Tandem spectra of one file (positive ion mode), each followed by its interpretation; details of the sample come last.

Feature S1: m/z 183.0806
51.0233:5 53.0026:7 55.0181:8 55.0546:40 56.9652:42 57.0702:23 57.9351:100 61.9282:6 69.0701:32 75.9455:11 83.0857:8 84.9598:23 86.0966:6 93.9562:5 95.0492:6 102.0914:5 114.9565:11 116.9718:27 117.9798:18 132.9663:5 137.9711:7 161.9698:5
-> The ion is C13H11O+. A better scan would help confirm this. Some main peaks are unassigned, so the spectrum may be mixed. Observed at 670 s.

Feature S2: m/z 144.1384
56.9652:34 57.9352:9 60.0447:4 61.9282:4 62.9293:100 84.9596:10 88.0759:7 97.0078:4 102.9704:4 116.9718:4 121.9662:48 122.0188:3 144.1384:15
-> The ion is C8H18NO+. Some main peaks are unassigned, so the spectrum may be mixed. Observed at 669 s.

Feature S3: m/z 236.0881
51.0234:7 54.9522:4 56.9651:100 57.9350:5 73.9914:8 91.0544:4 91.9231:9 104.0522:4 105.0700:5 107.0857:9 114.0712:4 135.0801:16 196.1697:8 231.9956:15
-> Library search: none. No confident formula. Fragments with one fitting formula: 107.0857 C8H11+, 105.0700 C8H9+, 51.0234 C4H3+. Observed at 670 s.

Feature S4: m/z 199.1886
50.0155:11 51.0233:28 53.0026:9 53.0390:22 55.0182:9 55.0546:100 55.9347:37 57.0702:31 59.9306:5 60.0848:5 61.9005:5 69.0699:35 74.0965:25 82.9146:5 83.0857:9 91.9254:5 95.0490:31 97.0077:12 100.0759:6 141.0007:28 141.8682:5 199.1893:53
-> C12H24NO+; most likely C12H23NO as [M+H]+. No structure assigned. The selected precursor is its M+1 isotope peak. Estimated probability 0.92. Observed at 671 s.

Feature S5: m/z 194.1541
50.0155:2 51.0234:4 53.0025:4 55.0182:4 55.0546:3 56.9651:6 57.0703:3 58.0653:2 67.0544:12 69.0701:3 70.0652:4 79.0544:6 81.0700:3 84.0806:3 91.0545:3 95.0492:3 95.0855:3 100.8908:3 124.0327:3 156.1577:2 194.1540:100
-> Ion formula probably C12H20NO+. A better scan would help confirm this. Estimated probability 0.90. Observed at 672 s.
Possible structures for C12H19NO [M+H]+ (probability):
- 1-azatricyclo[7.3.1.05,13]tridecan-2-one, O=C1CCC2CCCC3CCCN1C32, p=0.15
- something else, p=0.85

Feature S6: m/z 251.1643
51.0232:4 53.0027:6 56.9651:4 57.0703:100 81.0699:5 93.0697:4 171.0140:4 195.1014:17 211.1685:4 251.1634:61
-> [M+H]+ of C15H22O3; best candidate, uncertain: 3,5-Di-Tert-Butyl-4-Hydroxybenzoic Acid, CC(C)(C)c1cc(C(=O)O)cc(C(C)(C)C)c1O. Class: Benzene and substituted derivatives. Estimated probability 0.66. Observed at 672 s.
Possible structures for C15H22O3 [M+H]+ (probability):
- 3,5-Di-Tert-Butyl-4-Hydroxybenzoic Acid, CC(C)(C)c1cc(C(=O)O)cc(C(C)(C)C)c1O, p=0.66
- something else, p=0.34

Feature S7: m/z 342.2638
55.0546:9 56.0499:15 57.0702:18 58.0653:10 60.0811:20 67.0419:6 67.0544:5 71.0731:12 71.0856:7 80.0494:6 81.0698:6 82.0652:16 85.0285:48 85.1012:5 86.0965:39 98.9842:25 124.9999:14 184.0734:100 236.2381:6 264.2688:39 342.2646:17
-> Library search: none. No confident formula. Fragments with one fitting formula: 86.0965 C5H12N+, 85.0285 C4H5O2+, 82.0652 C5H8N+, 60.0811 C3H10N+, 57.0702 C4H9+. Commonly read as 85.0285 (the acylcarnitine marker), though other structures fit. Observed at 670 s.

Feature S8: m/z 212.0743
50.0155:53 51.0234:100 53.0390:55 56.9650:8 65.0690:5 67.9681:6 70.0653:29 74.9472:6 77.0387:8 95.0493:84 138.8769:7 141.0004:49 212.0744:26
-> Ion formula probably C10H14NO2S+. Estimated probability 0.54. Observed at 670 s.
Possible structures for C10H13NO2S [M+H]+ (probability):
- 1-(benzenesulfonyl)pyrrolidine, O=S(=O)(c1ccccc1)N1CCCC1, p=0.44
- something else, p=0.56

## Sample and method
Source: Homo sapiens
Instrument: Q Exactive
Clinical group: first episode psychosis
Material: plasma
Study: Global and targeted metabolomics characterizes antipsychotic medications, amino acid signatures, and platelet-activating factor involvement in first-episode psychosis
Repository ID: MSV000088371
